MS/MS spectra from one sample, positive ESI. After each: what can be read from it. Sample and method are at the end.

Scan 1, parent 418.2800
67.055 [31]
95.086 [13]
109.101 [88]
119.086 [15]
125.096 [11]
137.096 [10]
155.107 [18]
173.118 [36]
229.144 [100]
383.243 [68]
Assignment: Ion formula probably C21H40NO7+. Observed at 4.7 min.
Fragment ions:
383.243 C21H35O6+ (H2O + NH3 lost)
229.144 C12H21O4+ (C9H19NO3 lost)
173.118 C9H17O3+
155.107 C9H15O2+
137.096 C9H13O+
119.086 C9H11+
109.101 C8H13+
95.086 C7H11+
67.055 C5H7+

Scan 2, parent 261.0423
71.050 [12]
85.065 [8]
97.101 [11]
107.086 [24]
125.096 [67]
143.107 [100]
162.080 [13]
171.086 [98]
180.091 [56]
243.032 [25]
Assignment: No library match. Formula: undetermined. Mass differences fit H2O to 243.032. By mass alone: 107.086 C8H11+, 85.065 C5H9O+, 71.050 C4H7O+. Observed at 0.9 min.

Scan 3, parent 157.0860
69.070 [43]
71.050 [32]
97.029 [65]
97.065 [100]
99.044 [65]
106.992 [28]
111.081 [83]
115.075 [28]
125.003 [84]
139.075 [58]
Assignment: C8H13O3+; most likely C8H12O3 as [M+H]+. No structure assigned. Observed at 0.6 min.
Fragment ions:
139.075 C8H11O2+ (H2O lost)
115.075 C6H11O2+ (C2H2O lost)
111.081 C7H11O+ (CH2O2 lost)
99.044 C5H7O2+ (C3H6O lost)
97.065 C6H9O+ (C2H4O2 lost)
97.029 C5H5O2+ (C3H8O lost)
71.050 C4H7O+ (C4H6O2 lost)
69.070 C5H9+ (C3H4O3 lost)

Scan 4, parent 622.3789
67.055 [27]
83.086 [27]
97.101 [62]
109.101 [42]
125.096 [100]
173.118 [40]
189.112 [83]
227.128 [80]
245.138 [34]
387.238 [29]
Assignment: C30H56NO12+; most likely C30H52O12 as [M+NH4]+. No structure assigned. Observed at 4.5 min.
Fragment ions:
387.238 C20H35O7+
245.138 C12H21O5+
227.128 C12H19O4+
189.112 C9H17O4+
173.118 C9H17O3+
109.101 C8H13+
97.101 C7H13+
83.086 C6H11+
67.055 C5H7+

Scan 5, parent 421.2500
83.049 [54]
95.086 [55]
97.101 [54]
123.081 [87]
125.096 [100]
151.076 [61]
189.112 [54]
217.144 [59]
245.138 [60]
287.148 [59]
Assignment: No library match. Formula: undetermined. By mass alone: 97.101 C7H13+, 95.086 C7H11+, 83.049 C5H7O+. Observed at 3.2 min.

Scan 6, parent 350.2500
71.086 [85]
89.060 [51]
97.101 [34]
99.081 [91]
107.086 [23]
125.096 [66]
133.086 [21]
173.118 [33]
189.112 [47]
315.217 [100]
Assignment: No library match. Formula: undetermined. By mass alone: 107.086 C8H11+, 97.101 C7H13+, 89.060 C4H9O2+, 71.086 C5H11+. Observed at 4.8 min.

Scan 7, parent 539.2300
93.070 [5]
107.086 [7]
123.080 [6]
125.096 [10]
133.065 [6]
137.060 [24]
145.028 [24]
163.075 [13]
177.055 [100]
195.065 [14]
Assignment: [M+H]+ of C30H34O9; best candidate, uncertain: Hanultarin, COc1cc(C=CC(=O)OCC(Cc2ccc(O)c(OC)c2)C(CO)Cc2ccc(O)c(OC)c2)ccc1O. Likely class: Dibenzylbutane lignans. Observed at 4.1 min.
Structure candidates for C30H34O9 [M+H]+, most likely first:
Hanultarin, COc1cc(C=CC(=O)OCC(Cc2ccc(O)c(OC)c2)C(CO)Cc2ccc(O)c(OC)c2)ccc1O 70%
something else 30%
Fragment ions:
195.065 C10H11O4+
177.055 C10H9O3+
163.075 C10H11O2+
145.028 C9H5O2+
137.060 C8H9O2+
133.065 C9H9O+
107.086 C8H11+
93.070 C7H9+

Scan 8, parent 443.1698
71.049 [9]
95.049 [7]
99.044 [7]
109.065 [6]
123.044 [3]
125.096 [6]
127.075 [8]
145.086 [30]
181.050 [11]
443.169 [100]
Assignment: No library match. Tentative formulas, best first: C24H27O8+, score 0.83. Top candidate: [M+H]+ of C24H26O8. Under C24H27O8+: fragment formulas: 181.050 C9H9O4+, 145.086 C7H13O3+, 127.075 C7H11O2+, 123.044 C7H7O2+, 109.065 C7H9O+, 99.044 C5H7O2+, 95.049 C6H7O+, 71.049 C4H7O+. Observed at 2.5 min.

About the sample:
Organism or sample type: Homo sapiens
Acquired on: Q Exactive
This injection: method: C18 positive ESI, Q Exactive; extract: ethanol-water (9:1); clinical group: healthy; material: oral cavity
Dataset: Amerindians UrbanizationGradient
MassIVE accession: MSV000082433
